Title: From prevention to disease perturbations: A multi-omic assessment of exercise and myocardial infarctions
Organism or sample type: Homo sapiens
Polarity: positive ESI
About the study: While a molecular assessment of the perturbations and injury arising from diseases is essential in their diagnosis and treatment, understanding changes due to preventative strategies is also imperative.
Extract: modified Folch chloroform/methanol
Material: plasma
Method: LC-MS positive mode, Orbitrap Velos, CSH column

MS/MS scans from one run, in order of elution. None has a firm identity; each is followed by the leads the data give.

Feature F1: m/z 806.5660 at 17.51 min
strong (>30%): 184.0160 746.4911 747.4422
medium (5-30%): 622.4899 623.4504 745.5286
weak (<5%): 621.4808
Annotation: Ion formula probably C46H81NO8P+. This scan alone may not settle the call.

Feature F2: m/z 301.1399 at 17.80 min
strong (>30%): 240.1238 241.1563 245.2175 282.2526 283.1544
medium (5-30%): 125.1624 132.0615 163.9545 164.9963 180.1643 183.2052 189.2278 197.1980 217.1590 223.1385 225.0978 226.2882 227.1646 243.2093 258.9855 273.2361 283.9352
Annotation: Ion formula probably C16H22NaO4+. This scan alone may not settle the call.

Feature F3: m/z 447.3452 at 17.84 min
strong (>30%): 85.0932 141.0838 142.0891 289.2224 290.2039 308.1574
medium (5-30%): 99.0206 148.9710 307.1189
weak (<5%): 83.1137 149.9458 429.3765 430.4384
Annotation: Ion formula probably C28H47O4+. This scan alone may not settle the call. Some main peaks are unassigned, so the spectrum may be mixed.

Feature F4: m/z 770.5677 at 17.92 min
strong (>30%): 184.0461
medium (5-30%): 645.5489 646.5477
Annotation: Ion formula probably C43H81NO8P+.

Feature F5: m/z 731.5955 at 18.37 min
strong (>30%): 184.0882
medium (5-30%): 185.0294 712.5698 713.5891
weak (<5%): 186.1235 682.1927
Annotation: Tentatively the lipid SM 36:2;O2 (C41H81N2O6P, [M+H]+). What was isolated is the M+2 isotope of that ion. Estimated probability 0.60.

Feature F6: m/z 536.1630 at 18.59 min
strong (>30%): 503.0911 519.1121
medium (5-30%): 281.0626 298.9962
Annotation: Reads as siloxane background ion. This scan alone may not settle the call. Estimated probability 0.93.

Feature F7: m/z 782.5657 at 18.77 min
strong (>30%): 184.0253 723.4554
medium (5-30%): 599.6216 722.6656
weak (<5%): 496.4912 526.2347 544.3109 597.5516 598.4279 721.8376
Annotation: Ion formula probably C44H81NO8P+.

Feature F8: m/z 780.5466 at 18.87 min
strong (>30%): 146.9817 [C2H5NaO4P+] 575.5031 [C37H67O4+] 597.4846 721.4769 [C39H71NaO8P+ loss of C3H9N] 780.5500 [C42H80NNaO8P+ (precursor)]
medium (5-30%): 184.0732
weak (<5%): 465.2372
Annotation: Ion C42H80NNaO8P+, likely [M+Na]+ of C42H80NO8P; structure open. Class: Glycerophospholipids. Estimated probability 0.82.

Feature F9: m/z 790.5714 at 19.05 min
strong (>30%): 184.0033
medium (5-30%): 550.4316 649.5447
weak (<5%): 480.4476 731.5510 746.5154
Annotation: Ion formula probably C46H81NO7P+.

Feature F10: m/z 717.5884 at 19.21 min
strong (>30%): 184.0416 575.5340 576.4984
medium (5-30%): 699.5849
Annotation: Tentatively the lipid SM 35:1;O2 (C40H81N2O6P, [M+H]+).

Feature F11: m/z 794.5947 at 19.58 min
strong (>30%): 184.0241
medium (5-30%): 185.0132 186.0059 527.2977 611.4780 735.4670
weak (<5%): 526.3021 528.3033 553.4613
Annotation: Ion formula probably C46H83NO7P+. What was isolated is the M+2 isotope of that ion.

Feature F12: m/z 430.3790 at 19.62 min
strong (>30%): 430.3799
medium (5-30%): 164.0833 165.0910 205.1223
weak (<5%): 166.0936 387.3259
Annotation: Candidate ion formulas, none certain: C25H53NO2P+, score 0.14.

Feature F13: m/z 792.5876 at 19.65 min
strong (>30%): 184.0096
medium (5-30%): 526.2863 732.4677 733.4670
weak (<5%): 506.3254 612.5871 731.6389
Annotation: Ion formula probably C46H83NO7P+. Some main peaks are unassigned, so the spectrum may be mixed.

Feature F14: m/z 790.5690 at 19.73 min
strong (>30%): 607.5065 731.4988 [C41H73NaO7P+ loss of C3H9N]
medium (5-30%): 146.9818 [C2H5NaO4P+] 585.5242 [C39H69O3+] 608.5099 732.5019 790.5720 [C44H82NNaO7P+ (precursor)]
weak (<5%): 586.5277
Annotation: Ion C44H82NNaO7P+, likely [M+Na]+ of C44H82NO7P; structure open. Class: Glycerophospholipids. Estimated probability 0.74.

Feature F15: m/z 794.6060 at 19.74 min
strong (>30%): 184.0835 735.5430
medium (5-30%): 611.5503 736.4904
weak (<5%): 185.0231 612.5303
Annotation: Ion formula probably C46H85NO7P+. This scan alone may not settle the call. Some main peaks are unassigned, so the spectrum may be mixed.
